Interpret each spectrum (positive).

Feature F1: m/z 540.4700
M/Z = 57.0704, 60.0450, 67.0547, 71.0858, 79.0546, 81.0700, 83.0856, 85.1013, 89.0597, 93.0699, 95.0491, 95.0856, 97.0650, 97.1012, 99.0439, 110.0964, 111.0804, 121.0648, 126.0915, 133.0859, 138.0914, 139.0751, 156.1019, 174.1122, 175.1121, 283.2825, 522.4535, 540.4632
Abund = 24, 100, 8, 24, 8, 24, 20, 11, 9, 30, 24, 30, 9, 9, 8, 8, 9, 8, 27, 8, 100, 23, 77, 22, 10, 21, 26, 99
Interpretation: Fragments with one fitting formula: 95.0856 C7H11+, 93.0699 C7H9+, 60.0450 C2H6NO+. Elutes at 5.9 min.

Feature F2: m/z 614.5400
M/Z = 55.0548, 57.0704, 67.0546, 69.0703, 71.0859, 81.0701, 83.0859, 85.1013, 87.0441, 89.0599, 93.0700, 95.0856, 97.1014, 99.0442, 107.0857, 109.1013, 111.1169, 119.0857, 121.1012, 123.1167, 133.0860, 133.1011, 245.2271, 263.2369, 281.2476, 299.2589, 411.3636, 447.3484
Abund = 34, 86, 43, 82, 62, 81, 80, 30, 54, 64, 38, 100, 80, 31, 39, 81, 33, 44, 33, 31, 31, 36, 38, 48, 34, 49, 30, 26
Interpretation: Fragments with one fitting formula: 95.0856 C7H11+, 69.0703 C5H9+, 57.0704 C4H9+. Elutes at 5.9 min.

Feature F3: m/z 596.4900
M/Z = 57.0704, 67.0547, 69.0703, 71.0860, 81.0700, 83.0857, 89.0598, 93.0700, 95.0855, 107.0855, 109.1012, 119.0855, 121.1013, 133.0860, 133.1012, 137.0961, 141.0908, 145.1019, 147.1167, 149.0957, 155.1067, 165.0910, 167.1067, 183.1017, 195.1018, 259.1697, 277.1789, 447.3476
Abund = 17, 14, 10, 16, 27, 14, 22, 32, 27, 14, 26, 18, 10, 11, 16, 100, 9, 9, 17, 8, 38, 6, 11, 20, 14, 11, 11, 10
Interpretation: C35H66NO6+; most likely C35H62O6 as [M+NH4]+. No structure assigned. This scan alone may not settle the call. Estimated probability 0.85. Elutes at 5.9 min.

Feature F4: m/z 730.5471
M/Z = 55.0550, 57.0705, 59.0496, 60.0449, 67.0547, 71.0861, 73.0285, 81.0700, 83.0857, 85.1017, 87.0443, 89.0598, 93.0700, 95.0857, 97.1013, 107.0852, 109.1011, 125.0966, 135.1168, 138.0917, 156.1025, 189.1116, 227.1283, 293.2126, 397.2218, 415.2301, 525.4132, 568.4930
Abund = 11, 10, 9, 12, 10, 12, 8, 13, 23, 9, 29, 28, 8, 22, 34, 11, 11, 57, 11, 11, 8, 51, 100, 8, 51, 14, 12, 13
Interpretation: Losses from the precursor: C6H10O5 to 568.4930. Best ion formula, uncertain: C40H76NO10+. Estimated probability 0.63. Elutes at 5.9 min.

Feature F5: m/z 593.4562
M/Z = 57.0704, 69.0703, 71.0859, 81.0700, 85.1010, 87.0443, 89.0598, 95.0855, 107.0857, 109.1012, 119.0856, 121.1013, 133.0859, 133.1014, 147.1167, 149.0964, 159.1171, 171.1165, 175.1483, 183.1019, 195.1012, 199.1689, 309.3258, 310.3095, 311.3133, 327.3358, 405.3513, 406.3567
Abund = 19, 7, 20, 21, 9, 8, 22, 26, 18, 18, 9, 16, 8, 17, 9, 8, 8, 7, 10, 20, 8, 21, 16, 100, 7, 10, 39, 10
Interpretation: Fragments with one fitting formula: 95.0855 C7H11+, 89.0598 C4H9O2+, 81.0700 C6H9+. Possible markers: 89.0598 (polyethylene glycol unit). Elutes at 5.8 min.

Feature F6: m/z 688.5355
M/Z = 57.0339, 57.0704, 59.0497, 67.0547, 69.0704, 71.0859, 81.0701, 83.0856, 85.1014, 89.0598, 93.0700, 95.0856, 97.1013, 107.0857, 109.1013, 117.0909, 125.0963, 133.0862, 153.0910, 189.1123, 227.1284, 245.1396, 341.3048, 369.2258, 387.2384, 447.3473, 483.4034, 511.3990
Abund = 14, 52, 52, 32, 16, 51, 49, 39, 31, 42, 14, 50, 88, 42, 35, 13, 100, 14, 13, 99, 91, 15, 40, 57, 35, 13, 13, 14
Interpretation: Best ion formula, uncertain: C38H74NO9+. Elutes at 5.9 min.

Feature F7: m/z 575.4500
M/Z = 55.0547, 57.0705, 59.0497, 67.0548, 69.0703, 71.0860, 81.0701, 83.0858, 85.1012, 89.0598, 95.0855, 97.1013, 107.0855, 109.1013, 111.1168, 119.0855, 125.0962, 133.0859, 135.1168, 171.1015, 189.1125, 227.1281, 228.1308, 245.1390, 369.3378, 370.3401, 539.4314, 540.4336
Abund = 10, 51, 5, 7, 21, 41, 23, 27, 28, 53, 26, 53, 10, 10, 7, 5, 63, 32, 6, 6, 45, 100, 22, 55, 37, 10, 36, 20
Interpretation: Losses from the precursor: 2 H2O to 539.4314. Fragments with one fitting formula: 97.1013 C7H13+, 89.0598 C4H9O2+, 57.0705 C4H9+. Possible markers: 89.0598 (polyethylene glycol unit). Tentative formulas, best first: C32H63O8+ (92% of fragment height). The first would be C32H62O8 as [M+H]+. Elutes at 5.8 min.

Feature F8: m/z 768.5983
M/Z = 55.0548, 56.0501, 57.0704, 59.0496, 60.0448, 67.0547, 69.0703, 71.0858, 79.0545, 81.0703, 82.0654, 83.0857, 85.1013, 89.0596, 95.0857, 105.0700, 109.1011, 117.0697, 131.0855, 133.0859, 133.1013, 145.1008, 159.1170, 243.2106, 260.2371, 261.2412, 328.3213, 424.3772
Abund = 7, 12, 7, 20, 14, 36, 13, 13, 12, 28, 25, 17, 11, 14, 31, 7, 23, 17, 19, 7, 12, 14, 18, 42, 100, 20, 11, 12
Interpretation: A weak lead: HexCer 38:3;O3, C44H81NO9, [M+H]+. Estimated probability 0.86. Elutes at 5.9 min.

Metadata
Source: Homo sapiens
Instrument: Q Exactive
Sample metadata: method: C18 reverse phase, positive ESI, Q Exactive; time: day 7; extract: ethanol-water (9:1); material: oral cavity swab
Tags: SEED, untargeted metabolomics, fecal
